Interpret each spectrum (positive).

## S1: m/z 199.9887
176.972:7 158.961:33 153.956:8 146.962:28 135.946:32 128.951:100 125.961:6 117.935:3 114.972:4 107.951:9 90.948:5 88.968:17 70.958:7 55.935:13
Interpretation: Reads as inorganic or metal-containing ion. Retention time: 274 s.

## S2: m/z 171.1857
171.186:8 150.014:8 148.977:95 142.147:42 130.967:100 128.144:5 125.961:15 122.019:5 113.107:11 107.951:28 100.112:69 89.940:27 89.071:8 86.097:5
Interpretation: Composition C10H23N2+; not identified further. A better scan would help confirm this. Much of the strong signal is not assigned to this ion. Retention time: 275 s.

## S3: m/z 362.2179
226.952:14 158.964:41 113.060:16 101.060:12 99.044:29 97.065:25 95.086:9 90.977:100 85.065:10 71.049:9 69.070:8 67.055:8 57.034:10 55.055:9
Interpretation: Best ion formula, uncertain: C17H32NO7+. A better scan would help confirm this. Much of the strong signal is not assigned to this ion. Retention time: 275 s.

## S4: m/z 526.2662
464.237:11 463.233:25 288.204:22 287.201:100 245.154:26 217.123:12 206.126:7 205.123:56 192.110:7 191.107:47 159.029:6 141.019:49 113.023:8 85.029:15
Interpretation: Ion C26H40NO10+, likely [M+NH4]+ of C26H36O10; structure open. Likely class: Prenol lipids. Retention time: 277 s.
Peak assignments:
85.029: C4H5O2+
113.023: C5H5O3+
141.019: C6H5O4+
159.029: C6H7O5+
191.107: C12H15O2+
205.123: C13H17O2+
217.123: C14H17O2+
245.154: C16H21O2+
287.201: C19H27O2+
463.233: C25H35O8+

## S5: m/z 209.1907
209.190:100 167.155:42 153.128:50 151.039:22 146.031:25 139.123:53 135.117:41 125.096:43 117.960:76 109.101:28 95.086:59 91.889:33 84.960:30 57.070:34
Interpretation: Best ion formula, uncertain: C14H25O+. Retention time: 277 s.
Peak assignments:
57.070: C4H9+
95.086: C7H11+
109.101: C8H13+
125.096: C8H13O+
135.117: C10H15+
153.128: C10H17O+
209.190: C14H25O+ precursor

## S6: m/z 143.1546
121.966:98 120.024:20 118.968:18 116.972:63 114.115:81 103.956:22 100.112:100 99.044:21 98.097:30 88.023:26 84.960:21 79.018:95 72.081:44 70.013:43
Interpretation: Ion C8H19N2+, likely [M+H]+ of C8H18N2; structure open. Much of the strong signal is not assigned to this ion. Retention time: 278 s.

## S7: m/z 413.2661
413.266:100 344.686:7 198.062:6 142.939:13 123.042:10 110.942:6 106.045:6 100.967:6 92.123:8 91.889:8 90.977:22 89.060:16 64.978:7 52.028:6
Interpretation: Best ion formula, uncertain: C24H38NaO4+. A better scan would help confirm this. Retention time: 279 s.

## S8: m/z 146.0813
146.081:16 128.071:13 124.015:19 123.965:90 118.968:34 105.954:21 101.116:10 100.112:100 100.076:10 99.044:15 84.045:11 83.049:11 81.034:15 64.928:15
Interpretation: Composition C6H12NO3+; not identified further. Another ion of the same compound would help confirm this. Much of the strong signal is not assigned to this ion. Retention time: 280 s.

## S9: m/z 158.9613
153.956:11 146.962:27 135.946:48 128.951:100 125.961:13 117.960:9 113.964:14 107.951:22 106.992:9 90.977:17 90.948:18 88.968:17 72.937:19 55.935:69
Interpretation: Reads as inorganic or metal-containing ion. Retention time: 280 s.

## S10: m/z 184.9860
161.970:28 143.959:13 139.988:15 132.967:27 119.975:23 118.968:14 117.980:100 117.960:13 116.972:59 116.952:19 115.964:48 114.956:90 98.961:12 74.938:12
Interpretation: Reads as inorganic or metal-containing ion. Retention time: 280 s.

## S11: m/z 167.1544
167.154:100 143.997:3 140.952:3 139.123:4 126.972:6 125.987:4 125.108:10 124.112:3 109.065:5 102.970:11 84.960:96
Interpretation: Best ion formula, uncertain: C10H19N2+. The call may need more than this one scan. Retention time: 281 s.

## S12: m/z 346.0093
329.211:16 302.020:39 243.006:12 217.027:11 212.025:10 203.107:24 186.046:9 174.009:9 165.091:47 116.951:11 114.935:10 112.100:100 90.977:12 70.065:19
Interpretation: Likely iron adduct ion: FeC10H14N2O8+. A better scan would help confirm this. Retention time: 283 s.

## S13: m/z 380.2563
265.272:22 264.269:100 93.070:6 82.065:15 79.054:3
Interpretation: Probably SPBP 18:1;O2, C18H38NO5P, as [M+H]+. Much of the strong signal is not assigned to this ion. Retention time: 284 s.

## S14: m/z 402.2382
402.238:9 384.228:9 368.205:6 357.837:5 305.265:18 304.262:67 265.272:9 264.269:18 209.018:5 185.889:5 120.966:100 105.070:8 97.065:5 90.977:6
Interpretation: Composition C18H38NNaO5P+; not identified further. Retention time: 284 s.

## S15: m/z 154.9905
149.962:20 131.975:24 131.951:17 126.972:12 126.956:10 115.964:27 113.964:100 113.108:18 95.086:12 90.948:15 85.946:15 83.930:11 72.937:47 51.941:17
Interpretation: Reads as inorganic or metal-containing ion. Retention time: 284 s.

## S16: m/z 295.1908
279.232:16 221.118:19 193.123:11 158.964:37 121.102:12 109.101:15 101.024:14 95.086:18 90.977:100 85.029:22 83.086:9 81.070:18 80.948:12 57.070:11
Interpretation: Composition C17H27O4+; not identified further. A better scan would help confirm this. Much of the strong signal is not assigned to this ion. Retention time: 285 s.

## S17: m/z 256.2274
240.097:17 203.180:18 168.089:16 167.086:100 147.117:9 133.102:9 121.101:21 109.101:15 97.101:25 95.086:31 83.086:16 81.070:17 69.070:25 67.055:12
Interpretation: Ion C15H30NO2+, likely [M+NH4]+ of C15H26O2; structure open. A better scan would help confirm this. Retention time: 285 s.
Peak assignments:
67.055: C5H7+
69.070: C5H9+
81.070: C6H9+
83.086: C6H11+
95.086: C7H11+
97.101: C7H13+
109.101: C8H13+
121.101: C9H13+
133.102: C10H13+
203.180: C15H23+

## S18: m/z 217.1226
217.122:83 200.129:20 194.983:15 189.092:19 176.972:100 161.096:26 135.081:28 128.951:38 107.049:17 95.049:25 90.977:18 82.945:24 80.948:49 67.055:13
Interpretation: Composition C14H17O2+; not identified further. A better scan would help confirm this. Much of the strong signal is not assigned to this ion. Retention time: 286 s.

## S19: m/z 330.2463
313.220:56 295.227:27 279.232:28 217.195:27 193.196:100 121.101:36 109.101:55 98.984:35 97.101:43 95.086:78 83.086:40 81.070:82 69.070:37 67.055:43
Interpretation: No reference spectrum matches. Candidate ion formulas, none certain: C18H36NO2S+ (91% of fragment height). Top candidate: [M+H]+ of C18H35NO2S. If C18H36NO2S+: fragment formulas: 313.220 C18H33O2S+, 279.232 C18H31O2+, 217.195 C16H25+, 193.196 C14H25+, 121.101 C9H13+, 109.101 C8H13+, 97.101 C7H13+, 95.086 C7H11+, 83.086 C6H11+, 81.070 C6H9+, 69.070 C5H9+, 67.055 C5H7+. Neutral losses: NH3 to 313.220. Retention time: 289 s.

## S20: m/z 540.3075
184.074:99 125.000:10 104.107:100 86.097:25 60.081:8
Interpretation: Composition C26H48NNaO7P+; not identified further. Likely class: Glycerophospholipids. A better scan would help confirm this. Retention time: 290 s.
Peak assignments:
60.081: C3H10N+
86.097: C5H12N+
104.107: C5H14NO+

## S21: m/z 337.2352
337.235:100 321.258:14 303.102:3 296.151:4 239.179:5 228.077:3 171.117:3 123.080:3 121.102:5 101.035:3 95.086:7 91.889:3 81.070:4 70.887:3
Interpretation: Composition C18H34NaO4+; not identified further. Another ion of the same compound would help confirm this. Retention time: 291 s.

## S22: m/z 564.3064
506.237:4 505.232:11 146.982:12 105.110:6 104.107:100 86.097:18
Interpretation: A weak lead: LPC 20:5, C28H48NO7P, [M+Na]+. Retention time: 291 s.
Peak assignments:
86.097: C5H12N+
104.107: C5H14NO+
146.982: C2H5NaO4P+
505.232: C25H39NaO7P+

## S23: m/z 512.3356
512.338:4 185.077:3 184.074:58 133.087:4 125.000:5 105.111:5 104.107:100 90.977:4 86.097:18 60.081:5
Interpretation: A weak lead: LPC 16:0;O, C24H50NO8P, [M+H]+. Retention time: 291 s.
Peak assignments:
60.081: C3H10N+
86.097: C5H12N+
104.107: C5H14NO+
125.000: C2H6O4P+
184.074: C5H15NO4P+
512.338: C24H51NO8P+ precursor

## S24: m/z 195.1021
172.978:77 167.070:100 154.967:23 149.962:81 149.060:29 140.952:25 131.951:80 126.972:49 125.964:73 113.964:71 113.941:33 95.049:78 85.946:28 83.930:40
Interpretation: Ion C11H15O3+, likely [M+H]+ of C11H14O3; structure open. Much of the strong signal is not assigned to this ion. Retention time: 292 s.

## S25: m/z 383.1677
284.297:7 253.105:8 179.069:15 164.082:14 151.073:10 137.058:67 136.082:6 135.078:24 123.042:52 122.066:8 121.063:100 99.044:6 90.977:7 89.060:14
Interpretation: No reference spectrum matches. Candidate ion formulas, none certain: C17H28NaO8+ (78% of fragment height). Top candidate: [M+Na]+ of C17H28O8. If C17H28NaO8+: fragment formulas: 253.105 C11H18NaO5+, 179.069 C8H12NaO3+, 151.073 C7H12NaO2+, 137.058 C6H10NaO2+, 135.078 C7H12NaO+, 123.042 C5H8NaO2+, 121.063 C6H10NaO+, 99.044 C5H7O2+, 89.060 C4H9O2+. Retention time: 293 s.

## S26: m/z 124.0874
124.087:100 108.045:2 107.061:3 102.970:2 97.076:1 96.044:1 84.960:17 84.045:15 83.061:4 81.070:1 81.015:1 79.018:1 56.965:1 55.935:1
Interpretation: Best ion formula, uncertain: C6H10N3+. The call may need more than this one scan. Retention time: 293 s.

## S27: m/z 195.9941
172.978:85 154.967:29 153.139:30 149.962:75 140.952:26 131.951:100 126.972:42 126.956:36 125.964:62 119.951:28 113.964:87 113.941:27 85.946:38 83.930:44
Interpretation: Reads as inorganic or metal-containing ion. Retention time: 294 s.

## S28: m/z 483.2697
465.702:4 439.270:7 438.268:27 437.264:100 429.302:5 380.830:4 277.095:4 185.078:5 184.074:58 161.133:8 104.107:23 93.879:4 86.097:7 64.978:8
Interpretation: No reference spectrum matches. Candidate ion formulas, none certain: C24H39N2O8+ (59% of fragment height). Top candidate: [M+H]+ of C24H38N2O8. If C24H39N2O8+: fragment formulas: 437.264 C23H37N2O6+, 161.133 C12H17+, 104.107 C5H14NO+, 86.097 C5H12N+. Neutral losses: CH2O2 to 437.264. Retention time: 295 s.

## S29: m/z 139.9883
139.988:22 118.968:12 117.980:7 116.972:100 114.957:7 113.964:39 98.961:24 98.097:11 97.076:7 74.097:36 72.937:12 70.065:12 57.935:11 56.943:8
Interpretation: Reads as inorganic or metal-containing ion. Retention time: 295 s.

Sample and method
Sample origin: Homo sapiens
Acquired on: Q Exactive
Study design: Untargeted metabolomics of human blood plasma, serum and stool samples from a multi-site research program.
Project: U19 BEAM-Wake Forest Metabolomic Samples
Tags: Serum, Plasma, Fecal
Accession: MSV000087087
